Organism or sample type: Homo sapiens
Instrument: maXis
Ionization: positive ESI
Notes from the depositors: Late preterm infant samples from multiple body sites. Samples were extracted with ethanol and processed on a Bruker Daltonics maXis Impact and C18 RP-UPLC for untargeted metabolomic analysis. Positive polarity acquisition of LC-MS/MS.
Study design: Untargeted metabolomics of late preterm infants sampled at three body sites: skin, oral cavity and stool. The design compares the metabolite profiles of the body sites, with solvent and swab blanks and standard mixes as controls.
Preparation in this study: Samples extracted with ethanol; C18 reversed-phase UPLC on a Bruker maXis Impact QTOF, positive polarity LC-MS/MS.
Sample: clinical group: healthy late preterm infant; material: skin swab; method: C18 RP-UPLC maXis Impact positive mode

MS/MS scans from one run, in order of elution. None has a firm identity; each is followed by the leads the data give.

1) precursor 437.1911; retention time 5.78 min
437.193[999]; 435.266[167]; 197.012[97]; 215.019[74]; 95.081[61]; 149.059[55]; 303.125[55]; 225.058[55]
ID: Tentative composition C24H30NaO6+. A better scan would help confirm this.

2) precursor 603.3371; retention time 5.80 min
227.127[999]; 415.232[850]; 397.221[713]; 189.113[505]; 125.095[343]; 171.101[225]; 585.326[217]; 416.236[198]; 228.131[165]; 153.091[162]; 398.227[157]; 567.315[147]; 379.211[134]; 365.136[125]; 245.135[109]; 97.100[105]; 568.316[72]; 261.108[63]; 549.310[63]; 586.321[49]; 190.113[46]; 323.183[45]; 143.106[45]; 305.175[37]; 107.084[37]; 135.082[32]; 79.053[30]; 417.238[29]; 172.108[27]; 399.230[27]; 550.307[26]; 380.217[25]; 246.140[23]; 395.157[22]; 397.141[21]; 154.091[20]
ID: Tentative composition C30H51O12+. This ion alone may not settle the call. (p = 0.88).
Annotated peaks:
- 585.326 C30H49O11+ loss of H2O
- 567.315 C30H47O10+ loss of 2 H2O
- 549.310 C30H45O9+ loss of 3 H2O
- 415.232 C21H35O8+ loss of C9H16O4
- 397.221 C21H33O7+
- 379.211 C21H31O6+
- 245.135 C19H17+
- 227.127 C12H19O4+
- 189.113 C9H17O4+
- 171.101 C9H15O3+
- 153.091 C9H13O2+
- 143.106 C8H15O2+
- 125.095 C8H13O+
- 97.100 C7H13+

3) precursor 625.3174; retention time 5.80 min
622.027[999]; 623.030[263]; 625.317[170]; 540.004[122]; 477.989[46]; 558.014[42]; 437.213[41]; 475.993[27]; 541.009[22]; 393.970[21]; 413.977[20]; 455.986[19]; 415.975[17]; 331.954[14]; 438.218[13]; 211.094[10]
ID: Tentative composition C30H50NaO12+. A better scan would help confirm this. Much of the strong signal is not assigned to this ion.

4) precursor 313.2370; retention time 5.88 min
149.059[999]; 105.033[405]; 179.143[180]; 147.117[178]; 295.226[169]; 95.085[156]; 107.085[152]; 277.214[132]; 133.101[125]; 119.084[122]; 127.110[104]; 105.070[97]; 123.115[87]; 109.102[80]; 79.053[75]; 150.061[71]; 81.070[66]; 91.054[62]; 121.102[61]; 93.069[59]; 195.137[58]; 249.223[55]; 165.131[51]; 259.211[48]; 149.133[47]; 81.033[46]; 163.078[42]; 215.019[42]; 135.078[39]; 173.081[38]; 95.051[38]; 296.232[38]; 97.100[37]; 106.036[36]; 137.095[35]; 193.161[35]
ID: Ion formula C18H33O4+; adduct and structure open. A better scan would help confirm this. (p = 0.94).
Annotated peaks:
- 295.226 C18H31O3+ loss of H2O
- 277.214 C18H29O2+ loss of 2 H2O
- 249.223 C17H29O+ loss of CH2O2 + H2O
- 195.137 C12H19O2+ loss of C6H14O2
- 179.143 C12H19O+ loss of C6H14O3
- 149.133 C11H17+ loss of C7H16O4
- 149.059 C9H9O2+ loss of C9H24O2
- 147.117 C11H15+ loss of C7H18O4
- 133.101 C10H13+ loss of C8H20O4
- 123.115 C9H15+ loss of C9H18O4
- 121.102 C9H13+ loss of C9H20O4
- 119.084 C9H11+ loss of C9H22O4
- 109.102 C8H13+
- 107.085 C8H11+
- 105.070 C8H9+
- 105.033 C7H5O+
- 95.085 C7H11+
- 93.069 C7H9+
- 91.054 C7H7+
- 81.070 C6H9+
- 81.033 C5H5O+
- 79.053 C6H7+

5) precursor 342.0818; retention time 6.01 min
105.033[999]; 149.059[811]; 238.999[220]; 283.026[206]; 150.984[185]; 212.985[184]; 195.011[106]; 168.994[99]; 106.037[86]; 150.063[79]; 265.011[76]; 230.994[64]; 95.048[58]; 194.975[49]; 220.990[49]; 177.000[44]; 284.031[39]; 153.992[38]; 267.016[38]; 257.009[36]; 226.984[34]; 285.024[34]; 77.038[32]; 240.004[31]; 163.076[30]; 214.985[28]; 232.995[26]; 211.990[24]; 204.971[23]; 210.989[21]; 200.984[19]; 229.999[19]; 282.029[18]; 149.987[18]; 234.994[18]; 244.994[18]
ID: Likely calcium adduct ion: CaC17H19N2OCl+. (p = 0.55)

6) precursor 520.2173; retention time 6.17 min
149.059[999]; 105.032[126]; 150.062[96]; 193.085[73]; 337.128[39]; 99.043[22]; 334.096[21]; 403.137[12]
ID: Ion C26H34NO10+, likely [M+NH4]+ of C26H30O10; structure open. Class: Benzene and substituted derivatives. A better scan would help confirm this. (p = 0.90).
Ranked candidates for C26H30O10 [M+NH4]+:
- O=C(CCC(=O)OCCOCCOC(=O)c1ccccc1)OCCOCCOC(=O)c1ccccc1 (in silico) 0.21
- other 0.79
Annotated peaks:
- 193.085 C11H13O3+
- 149.059 C9H9O2+
- 105.032 C7H5O+

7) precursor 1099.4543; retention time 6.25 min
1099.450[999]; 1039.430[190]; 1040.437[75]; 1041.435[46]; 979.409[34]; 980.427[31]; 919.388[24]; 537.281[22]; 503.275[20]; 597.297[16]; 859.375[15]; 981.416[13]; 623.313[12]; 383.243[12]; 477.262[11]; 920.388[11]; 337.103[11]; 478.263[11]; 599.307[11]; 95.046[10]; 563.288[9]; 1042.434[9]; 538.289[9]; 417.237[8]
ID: Neutral losses: C2H4O2 to 1039.430, C6H12O6 to 919.388. Formula: undetermined. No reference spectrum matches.

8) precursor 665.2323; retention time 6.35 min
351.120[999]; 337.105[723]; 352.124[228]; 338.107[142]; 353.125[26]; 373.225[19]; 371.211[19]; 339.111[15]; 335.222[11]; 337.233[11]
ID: Candidate ion formulas, none certain: C28H41O18+ (97% of fragment height). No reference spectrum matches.

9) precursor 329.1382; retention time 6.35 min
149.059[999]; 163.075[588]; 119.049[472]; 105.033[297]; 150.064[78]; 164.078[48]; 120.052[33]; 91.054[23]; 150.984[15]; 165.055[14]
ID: Tentatively 2-(2-benzoyloxyethoxy)ethyl 4-methylbenzoate, Cc1ccc(C(=O)OCCOCCOC(=O)c2ccccc2)cc1 (C19H20O5, [M+H]+). (p = 0.62).
Ranked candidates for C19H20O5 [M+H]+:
- 2-(2-benzoyloxyethoxy)ethyl 4-methylbenzoate, Cc1ccc(C(=O)OCCOCCOC(=O)c2ccccc2)cc1 0.62
- other 0.38
Annotated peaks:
- 163.075 C10H11O2+ loss of C9H10O3
- 149.059 C9H9O2+ loss of C10H12O3
- 119.049 C8H7O+
- 105.033 C7H5O+

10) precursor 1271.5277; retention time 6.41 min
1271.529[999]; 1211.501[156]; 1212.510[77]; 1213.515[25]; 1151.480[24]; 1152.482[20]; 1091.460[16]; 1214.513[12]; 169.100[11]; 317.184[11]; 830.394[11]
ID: Neutral losses: C2H4O2 to 1211.501, C6H12O6 to 1091.460. Formula: undetermined. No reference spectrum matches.

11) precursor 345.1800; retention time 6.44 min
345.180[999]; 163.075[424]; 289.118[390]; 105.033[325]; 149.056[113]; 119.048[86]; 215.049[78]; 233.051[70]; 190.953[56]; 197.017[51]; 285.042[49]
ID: Ion C15H31NaO5P+, likely [M+Na]+ of C15H31O5P; structure open. A better scan would help confirm this. (p = 0.72).
Ranked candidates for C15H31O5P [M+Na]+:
- butyl 3-dibutoxyphosphorylpropanoate, CCCCOC(=O)CCP(=O)(OCCCC)OCCCC 0.33
- butyl 2-dibutoxyphosphorylpropanoate, CCCCOC(=O)C(C)P(=O)(OCCCC)OCCCC 0.05
- other 0.62
Annotated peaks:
- 345.180 C15H31NaO5P+ precursor
- 289.118 C11H23NaO5P+ loss of C4H8

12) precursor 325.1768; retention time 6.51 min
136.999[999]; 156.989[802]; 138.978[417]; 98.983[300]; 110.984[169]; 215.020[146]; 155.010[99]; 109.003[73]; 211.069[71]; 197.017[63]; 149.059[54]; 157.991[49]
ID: Ion C14H30O6P+, likely [M+H]+ of C14H29O6P; structure open. (p = 0.75).
Ranked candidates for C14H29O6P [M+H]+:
- CCCCOC(=O)COP(=O)(OCCCC)OCCCC (in silico) 0.10
- other 0.90
Annotated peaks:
- 156.989 C2H6O6P+ loss of C12H24
- 155.010 C3H8O5P+ loss of C11H22O
- 149.059 C9H9O2+ loss of C5H21O4P
- 138.978 C2H4O5P+ loss of C12H26O
- 136.999 C3H6O4P+ loss of C11H24O2
- 110.984 CH4O4P+
- 109.003 C2H6O3P+
- 98.983 H4O4P+

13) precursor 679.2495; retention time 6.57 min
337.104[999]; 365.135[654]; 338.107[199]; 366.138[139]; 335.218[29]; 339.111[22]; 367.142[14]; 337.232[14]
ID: Ion C38H40NaO10+, likely [2M+Na]+ of C19H20O5; structure open. This ion alone may not settle the call. (p = 0.76)

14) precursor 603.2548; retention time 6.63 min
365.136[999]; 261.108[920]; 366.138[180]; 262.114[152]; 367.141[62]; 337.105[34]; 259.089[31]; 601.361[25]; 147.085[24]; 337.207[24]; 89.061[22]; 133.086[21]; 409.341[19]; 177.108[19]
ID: Candidate ion formulas, none certain: C30H39N2O11+ (87% of fragment height). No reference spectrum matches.

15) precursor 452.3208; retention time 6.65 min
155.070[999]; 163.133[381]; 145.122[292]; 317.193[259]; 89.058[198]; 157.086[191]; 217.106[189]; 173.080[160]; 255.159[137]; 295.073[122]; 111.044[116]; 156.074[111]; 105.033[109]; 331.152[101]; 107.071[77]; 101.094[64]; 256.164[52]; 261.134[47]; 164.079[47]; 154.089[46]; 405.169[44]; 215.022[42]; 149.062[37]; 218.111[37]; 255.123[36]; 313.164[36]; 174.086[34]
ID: Tentatively Bis[2-(2-butoxyethoxy)ethyl] hexandioate, CCCCOCCOCCOC(=O)CCCCC(=O)OCCOCCOCCCC (C22H42O8, [M+NH4]+). (p = 0.66).
Ranked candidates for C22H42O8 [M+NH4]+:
- Bis[2-(2-butoxyethoxy)ethyl] hexandioate, CCCCOCCOCCOC(=O)CCCCC(=O)OCCOCCOCCCC 0.66
- bis[2-[2-(2-methylpropoxy)ethoxy]ethyl] hexanedioate, CC(C)COCCOCCOC(=O)CCCCC(=O)OCCOCCOCC(C)C 0.05
- other 0.29
Annotated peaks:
- 217.106 C10H17O5+
- 173.080 C8H13O4+
- 163.133 C8H19O3+
- 157.086 C8H13O3+
- 155.070 C8H11O3+
- 145.122 C8H17O2+
- 111.044 C6H7O2+
- 107.071 C4H11O3+
- 105.033 C7H5O+
- 89.058 C4H9O2+

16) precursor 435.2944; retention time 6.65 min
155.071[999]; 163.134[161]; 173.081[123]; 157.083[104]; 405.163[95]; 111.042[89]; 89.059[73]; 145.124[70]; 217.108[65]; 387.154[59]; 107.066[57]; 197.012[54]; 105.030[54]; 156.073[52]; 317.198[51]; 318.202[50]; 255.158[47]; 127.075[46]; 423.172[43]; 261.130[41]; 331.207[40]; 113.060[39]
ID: Likely Bis[2-(2-butoxyethoxy)ethyl] hexandioate, CCCCOCCOCCOC(=O)CCCCC(=O)OCCOCCOCCCC (C22H42O8, [M+H]+). (p = 0.73).
Ranked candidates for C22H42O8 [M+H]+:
- Bis[2-(2-butoxyethoxy)ethyl] hexandioate, CCCCOCCOCCOC(=O)CCCCC(=O)OCCOCCOCCCC 0.73
- bis[2-[2-(2-methylpropoxy)ethoxy]ethyl] hexanedioate, CC(C)COCCOCCOC(=O)CCCCC(=O)OCCOCCOCC(C)C 0.05
- other 0.22
Annotated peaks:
- 317.198 C16H29O6+ (*CCOC(=O)CCCCC(=O)OCCOCCOCCCC)
- 217.108 C10H17O5+
- 173.081 C8H13O4+
- 163.134 C8H19O3+ (*OCCOCCOCCCC)
- 155.071 C8H11O3+
- 145.124 C8H17O2+ (*CCOCCOCCCC)
- 127.075 C7H11O2+
- 111.042 C6H7O2+
- 89.059 C4H9O2+
